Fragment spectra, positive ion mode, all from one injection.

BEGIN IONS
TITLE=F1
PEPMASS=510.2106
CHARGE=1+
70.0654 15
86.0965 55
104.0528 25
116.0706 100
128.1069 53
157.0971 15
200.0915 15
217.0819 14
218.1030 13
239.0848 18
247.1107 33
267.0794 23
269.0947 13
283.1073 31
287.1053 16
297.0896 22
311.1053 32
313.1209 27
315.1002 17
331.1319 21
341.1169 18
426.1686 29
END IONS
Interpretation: Likely formula C20H35N3O10S ([M+H]+, ion C20H36N3O10S+). Eluted at 0.7 min.
Ranked candidates for C20H35N3O10S [M+H]+: 0.15 CSCCC(NC(=O)C(NCC(=O)C(O)C(O)C(O)CO)C(C)O)C(=O)N1CCCC1C(=O)O (in silico); 0.85 something else

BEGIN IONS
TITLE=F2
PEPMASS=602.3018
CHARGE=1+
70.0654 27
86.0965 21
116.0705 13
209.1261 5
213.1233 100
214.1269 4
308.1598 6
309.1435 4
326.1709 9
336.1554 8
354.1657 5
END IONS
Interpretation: Low-mass fragments fit 116.0705 C5H10NO2+, 86.0965 C5H12N+, 70.0654 C4H8N+. Eluted at 0.7 min.

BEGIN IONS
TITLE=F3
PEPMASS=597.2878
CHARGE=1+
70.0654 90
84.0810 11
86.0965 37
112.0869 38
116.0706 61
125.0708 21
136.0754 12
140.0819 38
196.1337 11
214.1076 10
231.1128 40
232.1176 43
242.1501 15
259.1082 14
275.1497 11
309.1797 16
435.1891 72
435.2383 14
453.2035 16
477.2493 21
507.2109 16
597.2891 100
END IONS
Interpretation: Fragment formulas: 232.1176 C10H18NO5+, 231.1128 C13H15N2O2+, 116.0706 C5H10NO2+, 70.0654 C4H8N+. Likely formula C26H40N6O10 ([M+H]+, ion C26H41N6O10+). Eluted at 0.7 min.

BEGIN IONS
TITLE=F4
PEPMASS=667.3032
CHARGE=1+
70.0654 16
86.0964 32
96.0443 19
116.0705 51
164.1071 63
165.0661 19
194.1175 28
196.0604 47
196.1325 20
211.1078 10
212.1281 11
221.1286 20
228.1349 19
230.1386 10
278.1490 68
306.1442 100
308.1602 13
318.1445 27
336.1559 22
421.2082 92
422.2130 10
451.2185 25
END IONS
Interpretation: Low-mass fragments fit 164.1071 C10H14NO+, 116.0705 C5H10NO2+, 96.0443 C5H6NO+, 86.0964 C5H12N+, 70.0654 C4H8N+. Ranked ion formulas (unconfirmed): C27H47N4O15+, score 0.10. Eluted at 0.7 min.

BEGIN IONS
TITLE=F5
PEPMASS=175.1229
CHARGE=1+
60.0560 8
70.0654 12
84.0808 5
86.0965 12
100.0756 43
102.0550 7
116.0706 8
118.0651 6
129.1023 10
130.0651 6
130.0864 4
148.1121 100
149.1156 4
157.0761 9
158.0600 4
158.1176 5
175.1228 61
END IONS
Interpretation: Mass differences fit HCN to 148.1121. Ion formula C11H15N2+; adduct and structure open. This scan alone may not settle the call. Eluted at 0.7 min.
Ranked candidates: 0.30 tocainide, Cc1cccc(C)c1NC(=O)C(C)N as [M+H-H2O]+; 0.04 2-(dimethylamino)-3-phenylpropanenitrile, CN(C)C(C#N)Cc1ccccc1 as [M+H]+; 0.66 something else

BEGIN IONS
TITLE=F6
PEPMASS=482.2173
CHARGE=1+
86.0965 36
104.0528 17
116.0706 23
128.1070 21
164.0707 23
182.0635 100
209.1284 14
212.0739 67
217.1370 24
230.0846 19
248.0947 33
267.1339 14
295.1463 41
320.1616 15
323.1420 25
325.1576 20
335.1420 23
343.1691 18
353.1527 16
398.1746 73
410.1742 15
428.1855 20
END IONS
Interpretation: Mass differences fit 3 H2O to 428.1855. Low-mass fragments fit 128.1070 C7H14NO+, 116.0706 C5H10NO2+, 86.0965 C5H12N+. Ranked ion formulas (unconfirmed): C19H36N3O9S+, score 0.09. Eluted at 0.7 min.

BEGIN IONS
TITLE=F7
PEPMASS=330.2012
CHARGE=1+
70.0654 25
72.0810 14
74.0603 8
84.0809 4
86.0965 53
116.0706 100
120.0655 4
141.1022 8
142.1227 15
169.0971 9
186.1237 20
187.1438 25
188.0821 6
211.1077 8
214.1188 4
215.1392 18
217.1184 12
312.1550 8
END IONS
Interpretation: Tentative composition C15H28N3O5+. This scan alone may not settle the call. Eluted at 0.7 min.
Ranked candidates for C15H27N3O5 [M+H]+: 0.11 Thr-Ile-Pro, CCC(C)C(NC(=O)C(N)C(C)O)C(=O)N1CCCC1C(=O)O; 0.89 something else

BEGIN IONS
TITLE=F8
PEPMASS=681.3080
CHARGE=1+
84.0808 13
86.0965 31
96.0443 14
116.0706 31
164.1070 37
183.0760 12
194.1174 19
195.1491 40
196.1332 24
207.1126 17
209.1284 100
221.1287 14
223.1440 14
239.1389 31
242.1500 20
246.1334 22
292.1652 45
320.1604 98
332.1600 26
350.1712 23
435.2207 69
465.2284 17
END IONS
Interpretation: Low-mass fragments fit 164.1070 C10H14NO+, 116.0706 C5H10NO2+, 96.0443 C5H6NO+, 86.0965 C5H12N+, 84.0808 C5H10N+. Eluted at 0.7 min.

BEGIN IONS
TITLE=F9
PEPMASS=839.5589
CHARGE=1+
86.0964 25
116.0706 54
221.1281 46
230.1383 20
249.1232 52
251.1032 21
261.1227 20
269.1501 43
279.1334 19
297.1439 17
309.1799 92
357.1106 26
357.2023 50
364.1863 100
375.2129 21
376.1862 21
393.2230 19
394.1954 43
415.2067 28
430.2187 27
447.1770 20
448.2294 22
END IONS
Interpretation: Low-mass fragments fit 116.0706 C5H10NO2+, 86.0964 C5H12N+. Eluted at 0.7 min.

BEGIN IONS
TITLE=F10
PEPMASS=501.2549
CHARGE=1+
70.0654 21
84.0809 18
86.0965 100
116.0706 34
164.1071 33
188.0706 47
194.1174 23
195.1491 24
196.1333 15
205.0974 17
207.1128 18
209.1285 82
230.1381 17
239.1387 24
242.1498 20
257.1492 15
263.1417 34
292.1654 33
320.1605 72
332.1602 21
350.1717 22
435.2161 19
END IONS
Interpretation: Low-mass fragments fit 164.1071 C10H14NO+, 116.0706 C5H10NO2+, 86.0965 C5H12N+, 84.0809 C5H10N+, 70.0654 C4H8N+. Ranked ion formulas (unconfirmed): C22H37N4O9+, score 0.14. Eluted at 0.7 min.

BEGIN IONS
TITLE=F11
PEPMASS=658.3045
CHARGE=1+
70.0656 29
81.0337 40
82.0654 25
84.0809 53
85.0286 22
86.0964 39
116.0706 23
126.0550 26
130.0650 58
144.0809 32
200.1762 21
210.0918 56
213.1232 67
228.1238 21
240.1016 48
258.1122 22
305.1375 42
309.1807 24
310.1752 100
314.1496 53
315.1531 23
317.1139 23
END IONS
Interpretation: Low-mass fragments fit 144.0809 C10H10N+, 130.0650 C9H8N+, 126.0550 C6H8NO2+, 86.0964 C5H12N+, 84.0809 C5H10N+, 82.0654 C5H8N+, 81.0337 C5H5O+, 70.0656 C4H8N+. Eluted at 0.8 min.

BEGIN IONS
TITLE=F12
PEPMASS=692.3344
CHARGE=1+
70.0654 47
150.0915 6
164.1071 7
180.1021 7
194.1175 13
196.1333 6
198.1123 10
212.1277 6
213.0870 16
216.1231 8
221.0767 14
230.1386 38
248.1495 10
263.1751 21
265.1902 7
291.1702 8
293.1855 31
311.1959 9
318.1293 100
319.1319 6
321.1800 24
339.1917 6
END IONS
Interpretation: Low-mass fragments fit 164.1071 C10H14NO+, 150.0915 C9H12NO+, 70.0654 C4H8N+. Eluted at 0.8 min.

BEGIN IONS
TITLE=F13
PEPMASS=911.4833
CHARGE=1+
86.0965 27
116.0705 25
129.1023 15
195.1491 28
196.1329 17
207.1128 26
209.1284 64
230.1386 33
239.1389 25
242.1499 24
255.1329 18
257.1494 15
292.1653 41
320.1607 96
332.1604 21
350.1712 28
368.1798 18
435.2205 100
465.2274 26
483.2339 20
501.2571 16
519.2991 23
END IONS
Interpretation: Tentative composition C40H67N10O14+. This ion alone may not settle the call. Eluted at 0.8 min.

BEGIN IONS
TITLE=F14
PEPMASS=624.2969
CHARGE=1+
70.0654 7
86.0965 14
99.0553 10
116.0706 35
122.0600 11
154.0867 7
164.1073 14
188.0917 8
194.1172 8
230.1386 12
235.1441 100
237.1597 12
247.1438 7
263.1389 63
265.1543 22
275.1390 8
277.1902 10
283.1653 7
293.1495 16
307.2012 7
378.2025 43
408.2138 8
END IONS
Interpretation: Low-mass fragments fit 164.1073 C10H14NO+, 154.0867 C8H12NO2+, 122.0600 C7H8NO+, 116.0706 C5H10NO2+, 99.0553 C4H7N2O+, 86.0965 C5H12N+, 70.0654 C4H8N+. Eluted at 0.8 min.

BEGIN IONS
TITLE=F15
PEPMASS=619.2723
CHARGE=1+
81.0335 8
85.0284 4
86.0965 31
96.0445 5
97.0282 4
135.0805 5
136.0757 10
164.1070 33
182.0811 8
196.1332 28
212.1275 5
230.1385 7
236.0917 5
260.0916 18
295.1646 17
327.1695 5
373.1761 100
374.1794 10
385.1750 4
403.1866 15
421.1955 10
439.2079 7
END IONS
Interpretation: Low-mass fragments fit 164.1070 C10H14NO+, 136.0757 C8H10NO+, 86.0965 C5H12N+, 81.0335 C5H5O+. Eluted at 0.8 min.

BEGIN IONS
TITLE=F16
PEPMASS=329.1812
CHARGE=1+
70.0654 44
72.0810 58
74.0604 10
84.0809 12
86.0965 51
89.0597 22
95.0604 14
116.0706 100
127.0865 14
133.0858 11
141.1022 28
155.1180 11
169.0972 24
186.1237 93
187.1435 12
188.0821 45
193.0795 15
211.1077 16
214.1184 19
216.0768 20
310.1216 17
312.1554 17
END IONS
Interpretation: Mass differences fit NH3 to 312.1554. Peaks explained: 186.1237 C8H16N3O2+, 116.0706 C5H10NO2+, 86.0965 C5H12N+, 72.0810 C4H10N+. [M+H]+ of C14H24N4O5; a weak lead is Asn-Val-Pro, CC(C)C(NC(=O)C(N)CC(N)=O)C(=O)N1CCCC1C(=O)O or something close to it. Class: Carboxylic acids and derivatives. Eluted at 0.8 min.
Ranked candidates for C14H24N4O5 [M+H]+: 0.41 Asn-Val-Pro, CC(C)C(NC(=O)C(N)CC(N)=O)C(=O)N1CCCC1C(=O)O; 0.59 something else

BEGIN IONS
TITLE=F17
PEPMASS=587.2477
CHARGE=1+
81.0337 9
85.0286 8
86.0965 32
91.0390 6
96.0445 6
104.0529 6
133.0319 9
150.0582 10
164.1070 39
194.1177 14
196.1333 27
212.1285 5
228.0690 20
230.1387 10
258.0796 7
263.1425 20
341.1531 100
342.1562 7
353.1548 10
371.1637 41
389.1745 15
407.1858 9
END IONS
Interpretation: Mass differences fit C12H20O10 to 263.1425. Low-mass fragments fit 164.1070 C10H14NO+, 96.0445 C5H6NO+, 91.0390 C3H7O3+, 86.0965 C5H12N+, 85.0286 C4H5O2+, 81.0337 C5H5O+. Eluted at 0.8 min.

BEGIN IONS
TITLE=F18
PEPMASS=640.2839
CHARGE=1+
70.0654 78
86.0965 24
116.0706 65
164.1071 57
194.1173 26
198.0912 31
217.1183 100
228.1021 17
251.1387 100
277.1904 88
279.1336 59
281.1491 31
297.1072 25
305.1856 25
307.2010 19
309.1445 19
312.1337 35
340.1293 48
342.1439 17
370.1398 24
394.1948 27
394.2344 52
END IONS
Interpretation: Low-mass fragments fit 164.1071 C10H14NO+, 116.0706 C5H10NO2+, 86.0965 C5H12N+, 70.0654 C4H8N+. Eluted at 0.9 min.

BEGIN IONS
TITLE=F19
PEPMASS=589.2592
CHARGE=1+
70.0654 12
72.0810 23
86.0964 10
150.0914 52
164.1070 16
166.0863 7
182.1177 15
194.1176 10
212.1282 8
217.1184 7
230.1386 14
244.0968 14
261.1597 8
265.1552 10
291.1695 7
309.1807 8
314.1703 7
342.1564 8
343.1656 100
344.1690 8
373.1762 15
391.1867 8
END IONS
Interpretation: Mass differences fit C12H20O10 to 265.1552. Peaks explained: 244.0968 C14H14NO3+, 230.1386 C11H20NO4+, 182.1177 C10H16NO2+, 164.1070 C10H14NO+, 150.0914 C9H12NO+, 72.0810 C4H10N+. Tentative composition C26H41N2O13+. Eluted at 0.9 min.

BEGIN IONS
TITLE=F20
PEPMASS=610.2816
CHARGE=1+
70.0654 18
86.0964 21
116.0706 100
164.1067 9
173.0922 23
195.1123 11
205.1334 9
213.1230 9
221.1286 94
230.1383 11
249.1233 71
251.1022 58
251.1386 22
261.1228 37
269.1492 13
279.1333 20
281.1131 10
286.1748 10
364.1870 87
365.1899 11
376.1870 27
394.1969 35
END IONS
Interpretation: Low-mass fragments fit 173.0922 C7H13N2O3+, 116.0706 C5H10NO2+, 86.0964 C5H12N+, 70.0654 C4H8N+. Eluted at 1.0 min.

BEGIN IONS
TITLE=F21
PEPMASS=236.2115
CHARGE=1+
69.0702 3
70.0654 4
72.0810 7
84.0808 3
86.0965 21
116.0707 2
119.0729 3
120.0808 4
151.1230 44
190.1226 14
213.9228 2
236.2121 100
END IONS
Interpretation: Tentative composition C14H26N3+. The call may need more than this one scan. Eluted at 1.0 min.

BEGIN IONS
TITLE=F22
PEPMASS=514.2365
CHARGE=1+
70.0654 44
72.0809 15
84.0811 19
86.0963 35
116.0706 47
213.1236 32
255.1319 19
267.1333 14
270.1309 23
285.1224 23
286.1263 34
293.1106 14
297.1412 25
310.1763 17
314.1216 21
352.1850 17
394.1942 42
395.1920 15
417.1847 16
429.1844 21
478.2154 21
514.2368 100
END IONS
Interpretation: Mass differences fit 2 H2O to 478.2154, C6H10O5 to 352.1850. Tentative composition C21H37N3NaO10+. This ion alone may not settle the call. Eluted at 1.0 min.

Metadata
Species: Homo sapiens
MS platform: Q Exactive
Study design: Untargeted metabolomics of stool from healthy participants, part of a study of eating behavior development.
Clinical group: healthy
Method: C18 RP-UHPLC, Q Exactive, positive mode
Material: stool
Extract: ethanol-water (9:1)
Project: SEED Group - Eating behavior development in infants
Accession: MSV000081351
